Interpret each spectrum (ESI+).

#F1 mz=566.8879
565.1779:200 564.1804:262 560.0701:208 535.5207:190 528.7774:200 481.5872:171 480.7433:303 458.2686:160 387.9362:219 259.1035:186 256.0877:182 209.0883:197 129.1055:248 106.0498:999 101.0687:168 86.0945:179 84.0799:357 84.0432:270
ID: Fragments with one fitting formula: 106.0498 C3H8NO3+, 84.0799 C5H10N+, 84.0432 C4H6NO+. Often a marker: 84.0799 (lysine or pipecolate immonium), 84.0432 (glutamate or glutamine fragment); isomers are possible. Formula: undetermined. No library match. It comes off at 106 s.

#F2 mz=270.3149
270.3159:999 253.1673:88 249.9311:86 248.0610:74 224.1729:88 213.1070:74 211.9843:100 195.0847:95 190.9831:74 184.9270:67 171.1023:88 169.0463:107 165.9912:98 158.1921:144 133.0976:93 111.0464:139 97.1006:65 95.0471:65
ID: Tentative composition C18H40N+. This scan alone may not settle the call. It comes off at 402 s.

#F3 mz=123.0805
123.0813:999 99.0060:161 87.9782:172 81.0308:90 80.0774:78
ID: Tentative composition C8H11O+. It comes off at 242 s.

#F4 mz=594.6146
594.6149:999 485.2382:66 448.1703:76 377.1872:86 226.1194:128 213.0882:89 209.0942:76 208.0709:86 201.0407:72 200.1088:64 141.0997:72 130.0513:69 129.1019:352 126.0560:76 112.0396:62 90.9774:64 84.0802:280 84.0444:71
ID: Fragments with one fitting formula: 129.1019 C6H13N2O+, 112.0396 C5H6NO2+, 84.0802 C5H10N+, 84.0444 C4H6NO+. Often a marker: 84.0802 (lysine or pipecolate immonium), 84.0444 (glutamate or glutamine fragment); isomers are possible. Formula: undetermined. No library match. It comes off at 151 s.

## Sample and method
Organism: Homo sapiens
MS platform: maXis 4G
Preparation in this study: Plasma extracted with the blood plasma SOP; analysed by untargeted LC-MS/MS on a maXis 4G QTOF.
Clinical group: liver cirrhosis
Material: blood plasma
Data set: Nobel twin study blood plasma
MassIVE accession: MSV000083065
